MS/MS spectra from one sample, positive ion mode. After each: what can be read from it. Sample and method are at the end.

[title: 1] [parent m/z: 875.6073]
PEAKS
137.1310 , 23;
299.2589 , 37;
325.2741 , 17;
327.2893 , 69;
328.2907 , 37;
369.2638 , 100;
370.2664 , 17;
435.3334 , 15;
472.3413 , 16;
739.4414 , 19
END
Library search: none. No confident formula. Eluted at 198 s.

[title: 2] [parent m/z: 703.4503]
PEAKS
111.1145 , 9;
184.8857 , 8;
195.0024 , 100 [C3H9NaO6P+];
226.9539 , 18 [C2H5NaO9P+];
233.1295 , 8;
320.8637 , 9;
509.4547 , 14;
510.4711 , 10;
562.9075 , 9;
703.4446 , 15 [precursor]
END
Best ion formula, uncertain: C35H69NaO10P+. Eluted at 458 s.

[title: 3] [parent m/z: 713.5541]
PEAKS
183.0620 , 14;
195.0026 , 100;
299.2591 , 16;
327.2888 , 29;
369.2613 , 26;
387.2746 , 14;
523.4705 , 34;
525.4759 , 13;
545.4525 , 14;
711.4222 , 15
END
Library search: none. No confident formula. Eluted at 185 s.

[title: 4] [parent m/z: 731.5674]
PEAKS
109.1027 , 14 [C8H13+];
111.1178 , 23 [C8H15+];
123.1157 , 19 [C9H15+];
127.0400 , 18 [C6H7O3+];
145.0494 , 51 [C6H9O4+];
207.2103 , 39 [C15H27+];
225.2212 , 27 [C15H29O+];
369.2643 , 100 [C21H37O5+];
370.2693 , 14;
387.2752 , 33 [C21H39O6+]
END
Best ion formula, uncertain: C41H79O10+. Eluted at 676 s.

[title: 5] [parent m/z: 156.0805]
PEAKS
118.0569 , 8;
128.0616 , 8;
128.0796 , 5;
129.0714 , 7 [C10H9+ (HCN lost)];
143.0745 , 6;
156.0789 , 100
END
Best ion formula, uncertain: C11H10N+. Eluted at 179 s.
Possible structures for C11H9N [M+H]+ (probability): 4-phenylpyridine, c1ccc(-c2ccncc2)cc1 (0.30) | other (0.70)

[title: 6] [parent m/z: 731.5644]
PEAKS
109.1012 , 28 [C8H13+];
127.0364 , 19;
137.1317 , 23 [C10H17+];
145.0493 , 46 [C6H9O4+];
207.2102 , 34 [C15H27+];
225.2215 , 27 [C15H29O+];
369.2621 , 100;
370.2668 , 34;
387.2717 , 47;
388.2753 , 21
END
Best ion formula, uncertain: C41H79O10+. Eluted at 434 s.

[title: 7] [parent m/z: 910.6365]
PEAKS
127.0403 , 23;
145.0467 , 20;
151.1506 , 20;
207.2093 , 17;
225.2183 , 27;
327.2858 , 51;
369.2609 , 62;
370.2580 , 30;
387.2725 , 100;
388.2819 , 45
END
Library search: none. No confident formula. Eluted at 436 s.

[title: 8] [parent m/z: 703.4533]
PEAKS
195.0023 , 100 [C3H9NaO6P+];
197.0143 , 11;
226.9498 , 20;
252.9719 , 10;
294.8679 , 11;
335.1518 , 11;
407.3190 , 12 [C25H43O4+];
430.8332 , 9;
509.4573 , 19;
703.4523 , 11 [precursor]
END
Best ion formula, uncertain: C35H69NaO10P+. Eluted at 676 s.

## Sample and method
MS platform: maXis
Run type: blank
Dataset: Cave Bacteria Metabolic Profiling
